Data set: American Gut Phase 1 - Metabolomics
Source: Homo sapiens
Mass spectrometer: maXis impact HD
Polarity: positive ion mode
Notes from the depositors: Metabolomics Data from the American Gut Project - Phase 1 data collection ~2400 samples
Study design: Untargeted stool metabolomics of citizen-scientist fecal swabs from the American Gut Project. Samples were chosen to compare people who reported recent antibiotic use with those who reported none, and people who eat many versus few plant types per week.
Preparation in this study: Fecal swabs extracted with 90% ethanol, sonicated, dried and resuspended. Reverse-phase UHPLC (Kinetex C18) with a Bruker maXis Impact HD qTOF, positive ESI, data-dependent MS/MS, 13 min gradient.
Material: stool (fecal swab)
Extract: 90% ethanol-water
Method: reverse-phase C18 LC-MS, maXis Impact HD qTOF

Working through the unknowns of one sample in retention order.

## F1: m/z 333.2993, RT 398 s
151.0965 100 C6H15O4+
89.0572 78
333.2963 34 C19H41O4+ (precursor)
133.0834 34
85.1016 19 C6H13+
86.1030 16
319.2831 15 C18H39O4+ (loss of CH2)
127.1482 15 C9H19+
152.0958 11
259.1534 9
202.9983 9
149.0691 8
207.0506 8
331.2571 8
283.0214 7
312.9928 7
113.1289 6
279.2106 6
90.0640 6
331.2123 5
99.1128 5
119.0829 5
114.1261 5
111.0417 4
127.1204 4
Interpretation: [M+H]+ of C19H40O4; a weak lead is 2-[2-(2-tridecoxyethoxy)ethoxy]ethanol, CCCCCCCCCCCCCOCCOCCOCCO or something close to it. Likely class: Organooxygen compounds. This scan alone may not settle the call. (p = 0.53).
Chance of each structure for C19H40O4 [M+H]+: 2-[2-(2-tridecoxyethoxy)ethoxy]ethanol, CCCCCCCCCCCCCOCCOCCOCCO: 53%; 2-[2-[2-(11-methyldodecoxy)ethoxy]ethoxy]ethanol, CC(C)CCCCCCCCCCOCCOCCOCCO: 3%; none of these: 44%

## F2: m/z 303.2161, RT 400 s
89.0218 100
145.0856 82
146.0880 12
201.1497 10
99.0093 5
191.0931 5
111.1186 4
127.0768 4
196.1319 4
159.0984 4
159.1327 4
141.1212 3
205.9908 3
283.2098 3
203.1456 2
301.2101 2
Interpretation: Ion formula probably C16H31O5+. This scan alone may not settle the call. Much of the strong signal is not assigned to this ion.

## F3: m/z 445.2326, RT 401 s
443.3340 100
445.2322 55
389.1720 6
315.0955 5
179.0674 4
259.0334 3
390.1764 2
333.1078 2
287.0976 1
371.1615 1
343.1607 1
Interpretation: The ion is C20H39NaO7P+. This ion alone may not settle the call. Much of the strong signal is not assigned to this ion.

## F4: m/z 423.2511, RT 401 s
180.9887 100 C4H6O6P+
152.9937 33 C3H6O5P+
237.0521 32 C8H14O6P+
293.1147 27 C12H22O6P+
162.9773 27
423.2492 22 C20H40O7P+ (precursor)
198.9990 21 C4H8O7P+
367.1858 20 C16H32O7P+ (loss of C4H8)
134.9825 18
311.1233 15 C12H24O7P+
349.1781 9 C16H30O6P+ (loss of C4H10O)
421.3454 8
133.0861 7 C6H13O3+
89.0573 6
368.1901 4
255.0607 4
239.1463 4
312.1323 4
181.9916 3
238.0589 3
407.3377 3
163.9830 3
135.9886 2
350.1814 2
294.1146 2
177.1112 1
183.2153 1
134.0884 1
Interpretation: Likely dibutyl 2-dibutoxyphosphorylbutanedioate, CCCCOC(=O)CC(C(=O)OCCCC)P(=O)(OCCCC)OCCCC (C20H39O7P, [M+H]+). (p = 0.76).
Chance of each structure for C20H39O7P [M+H]+: dibutyl 2-dibutoxyphosphorylbutanedioate, CCCCOC(=O)CC(C(=O)OCCCC)P(=O)(OCCCC)OCCCC: 76%; none of these: 24%

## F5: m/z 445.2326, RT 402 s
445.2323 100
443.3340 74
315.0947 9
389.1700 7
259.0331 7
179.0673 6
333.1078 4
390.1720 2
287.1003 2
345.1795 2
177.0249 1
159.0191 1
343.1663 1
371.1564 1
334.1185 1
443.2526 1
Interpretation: Ion formula probably C20H39NaO7P+.

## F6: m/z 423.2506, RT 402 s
180.9884 100 C4H6O6P+
152.9938 30 C3H6O5P+
162.9782 24 C4H4O5P+
237.0510 24 C8H14O6P+
367.1889 23 C16H32O7P+ (loss of C4H8)
423.2491 22 C20H40O7P+ (precursor)
198.9983 18
293.1148 17 C12H22O6P+
134.9832 15 C3H4O4P+
349.1762 11 C16H30O6P+ (loss of C4H10O)
311.1241 10 C12H24O7P+
255.0607 5
181.9930 4
239.1473 3
133.0830 3
368.1877 2
238.0580 2
182.9954 2
153.9965 2
163.9800 2
421.3517 2
89.0592 1
312.1319 1
294.1146 1
135.9863 1
200.0000 1
Interpretation: Likely dibutyl 2-dibutoxyphosphorylbutanedioate, CCCCOC(=O)CC(C(=O)OCCCC)P(=O)(OCCCC)OCCCC (C20H39O7P, [M+H]+). (p = 0.76).
Chance of each structure for C20H39O7P [M+H]+: dibutyl 2-dibutoxyphosphorylbutanedioate, CCCCOC(=O)CC(C(=O)OCCCC)P(=O)(OCCCC)OCCCC: 76%; none of these: 24%

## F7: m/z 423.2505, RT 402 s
180.9886 100 C4H6O6P+
152.9937 30 C3H6O5P+
237.0515 25 C8H14O6P+
162.9778 24 C4H4O5P+
198.9998 19 C4H8O7P+
293.1146 19 C12H22O6P+
423.2504 17 C20H40O7P+ (precursor)
367.1878 16 C16H32O7P+ (loss of C4H8)
134.9830 14 C3H4O4P+
311.1259 12 C12H24O7P+
349.1760 9 C16H30O6P+ (loss of C4H10O)
255.0603 5
181.9914 4
368.1908 3
294.1206 2
421.3477 2
163.9799 2
182.9928 2
238.0592 2
171.0045 1
350.1794 1
133.0834 1
312.1331 1
153.9984 1
Interpretation: Likely dibutyl 2-dibutoxyphosphorylbutanedioate, CCCCOC(=O)CC(C(=O)OCCCC)P(=O)(OCCCC)OCCCC (C20H39O7P, [M+H]+). (p = 0.76).
Chance of each structure for C20H39O7P [M+H]+: dibutyl 2-dibutoxyphosphorylbutanedioate, CCCCOC(=O)CC(C(=O)OCCCC)P(=O)(OCCCC)OCCCC: 76%; none of these: 24%

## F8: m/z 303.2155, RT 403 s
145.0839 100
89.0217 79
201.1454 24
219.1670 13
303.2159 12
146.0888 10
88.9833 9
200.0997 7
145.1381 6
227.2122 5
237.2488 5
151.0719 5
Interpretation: Ion formula probably C16H31O5+. This scan alone may not settle the call. Much of the strong signal is not assigned to this ion.

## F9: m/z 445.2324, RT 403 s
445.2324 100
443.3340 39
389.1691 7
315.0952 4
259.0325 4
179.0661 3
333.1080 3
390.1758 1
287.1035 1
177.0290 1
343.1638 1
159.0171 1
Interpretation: Ion formula probably C20H39NaO7P+.

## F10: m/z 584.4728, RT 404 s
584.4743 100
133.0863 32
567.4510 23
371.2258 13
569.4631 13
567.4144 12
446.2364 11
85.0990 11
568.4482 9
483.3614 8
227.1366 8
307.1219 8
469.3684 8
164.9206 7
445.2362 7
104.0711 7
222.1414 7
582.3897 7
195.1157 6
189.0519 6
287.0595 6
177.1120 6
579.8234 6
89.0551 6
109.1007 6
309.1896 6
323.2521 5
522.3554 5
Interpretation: Ion formula probably C30H66NO9+.

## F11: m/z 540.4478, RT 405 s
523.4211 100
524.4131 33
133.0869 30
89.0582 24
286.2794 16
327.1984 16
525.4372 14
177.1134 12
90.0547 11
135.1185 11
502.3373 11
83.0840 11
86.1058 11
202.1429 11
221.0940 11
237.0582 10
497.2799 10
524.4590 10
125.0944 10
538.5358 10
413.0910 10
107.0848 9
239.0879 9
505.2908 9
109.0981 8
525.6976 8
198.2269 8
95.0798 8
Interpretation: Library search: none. Formula: undetermined. Mass differences fit NH3 to 523.4211. Fragments with one fitting formula: 107.0848 C8H11+, 90.0547 C3H8NO2+.

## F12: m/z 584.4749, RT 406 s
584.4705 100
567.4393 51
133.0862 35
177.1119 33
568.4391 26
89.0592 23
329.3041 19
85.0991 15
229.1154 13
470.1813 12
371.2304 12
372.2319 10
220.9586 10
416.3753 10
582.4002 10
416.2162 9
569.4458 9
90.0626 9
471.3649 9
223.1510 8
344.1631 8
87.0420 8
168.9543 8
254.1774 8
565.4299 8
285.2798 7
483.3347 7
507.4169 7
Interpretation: Ion formula probably C30H66NO9+.

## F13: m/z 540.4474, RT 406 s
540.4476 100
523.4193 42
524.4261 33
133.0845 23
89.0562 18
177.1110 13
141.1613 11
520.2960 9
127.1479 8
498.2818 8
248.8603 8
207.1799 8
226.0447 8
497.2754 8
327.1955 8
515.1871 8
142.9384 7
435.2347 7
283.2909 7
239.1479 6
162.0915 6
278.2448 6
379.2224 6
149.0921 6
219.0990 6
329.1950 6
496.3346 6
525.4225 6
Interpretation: Ion formula probably C28H62NO8+.

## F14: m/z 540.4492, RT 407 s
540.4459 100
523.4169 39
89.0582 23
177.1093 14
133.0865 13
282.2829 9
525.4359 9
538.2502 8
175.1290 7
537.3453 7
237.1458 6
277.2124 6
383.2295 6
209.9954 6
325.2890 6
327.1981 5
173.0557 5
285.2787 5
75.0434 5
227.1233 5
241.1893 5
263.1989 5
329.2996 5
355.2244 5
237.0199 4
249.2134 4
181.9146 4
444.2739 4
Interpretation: Ion formula probably C28H62NO8+. This scan alone may not settle the call.

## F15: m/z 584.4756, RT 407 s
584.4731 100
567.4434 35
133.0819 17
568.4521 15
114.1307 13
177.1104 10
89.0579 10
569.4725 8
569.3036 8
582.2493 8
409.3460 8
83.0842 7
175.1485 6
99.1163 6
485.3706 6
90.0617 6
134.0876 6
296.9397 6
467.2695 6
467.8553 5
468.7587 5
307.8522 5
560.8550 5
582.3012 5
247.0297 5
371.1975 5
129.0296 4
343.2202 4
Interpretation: Ion formula probably C30H66NO9+. This scan alone may not settle the call.

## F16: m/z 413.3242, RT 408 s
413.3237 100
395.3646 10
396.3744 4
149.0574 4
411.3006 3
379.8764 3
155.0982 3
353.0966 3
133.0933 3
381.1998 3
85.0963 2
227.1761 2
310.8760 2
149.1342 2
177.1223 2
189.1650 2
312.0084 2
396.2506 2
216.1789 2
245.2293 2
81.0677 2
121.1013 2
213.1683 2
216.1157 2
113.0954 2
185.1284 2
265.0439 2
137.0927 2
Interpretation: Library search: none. Formula: undetermined. Fragments with one fitting formula: 121.1013 C9H13+.

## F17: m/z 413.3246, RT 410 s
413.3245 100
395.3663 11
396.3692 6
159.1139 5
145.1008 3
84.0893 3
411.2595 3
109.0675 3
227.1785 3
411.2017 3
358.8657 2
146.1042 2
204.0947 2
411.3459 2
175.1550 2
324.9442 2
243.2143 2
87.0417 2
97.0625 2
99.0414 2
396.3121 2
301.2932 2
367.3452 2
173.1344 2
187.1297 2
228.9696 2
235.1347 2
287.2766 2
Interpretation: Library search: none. Formula: undetermined. Fragments with one fitting formula: 145.1008 C11H13+.

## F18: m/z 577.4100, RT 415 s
397.3463 100 C28H45O+
575.4143 34
398.3448 21
577.4069 9 C34H57O7+ (precursor)
397.3033 7
415.3505 5
175.0976 5
557.4205 4
502.9695 4
165.0879 4
177.0178 3
214.1194 3
495.9830 3
521.1313 3
483.9559 3
399.3615 3
137.0400 3
159.1163 3
97.0288 3
255.2292 3
400.3581 3
466.1807 3
495.2973 2
147.0813 2
217.1582 2
395.3159 2
245.1930 2
349.1664 2
Interpretation: Ion formula probably C34H57O7+. This scan alone may not settle the call. (p = 0.81)

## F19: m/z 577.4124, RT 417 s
397.3445 100 C28H45O+
575.4055 18
398.3482 18
577.4074 14 C34H57O7+ (precursor)
242.2856 9
163.1103 6
163.0635 5
449.3050 5
85.1008 5 C6H13+
558.4225 5
293.1372 4 C16H21O5+
157.1045 4
383.3032 4
462.3788 4
119.0870 4
155.0715 4
283.1091 4
247.1723 3
305.1403 3
139.1098 3
198.1398 3
279.1597 3
85.0287 3
414.1711 3
303.1898 3
164.1545 3
415.3436 3
529.3013 3
Interpretation: Ion formula probably C34H57O7+. This scan alone may not settle the call. (p = 0.78)
